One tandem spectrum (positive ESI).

Scan(spectrumId=1, z="1+", pepmass=239.0899, Mz=np.array([239.0892,89.0603,93.0372,133.0861,181.0475,73.0291,181.0842,123.0808,237.1471,163.0755,95.0862,121.1016,195.1236,179.1067,237.1103,75.0268,159.0655,87.0447]), i=np.array([100.0,45.0,23.9,23.4,22.4,15.6,13.8,13.3,12.8,12.1,10.3,10.0,9.9,9.9,9.7,8.9,8.8,7.9]), assignment=["precursor","C4H9O2+","","C6H13O3+","C7H10NaO4+ (loss of C3H6O)","C3H5O2+","C8H14NaO3+ (loss of C2H2O2)","C8H11O+","","C10H11O2+ (loss of H5NaO3)","C7H11+","C9H13+","","","","","C7H11O4+ (loss of C3H5NaO)","C4H7O2+"])
Assignment: Best ion formula, uncertain: C10H16NaO5+. The call may need more than this one scan. (p = 0.75). Eluted at 6.9 min.

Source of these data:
Instrument: Q Exactive HF-X
Study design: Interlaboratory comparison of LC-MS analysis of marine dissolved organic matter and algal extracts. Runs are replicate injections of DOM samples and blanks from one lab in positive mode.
Run type: blank
Method: positive mode, MS2, Q Exactive HF-X
Study: DOM Interlab-LCMS 2021 - lab 18
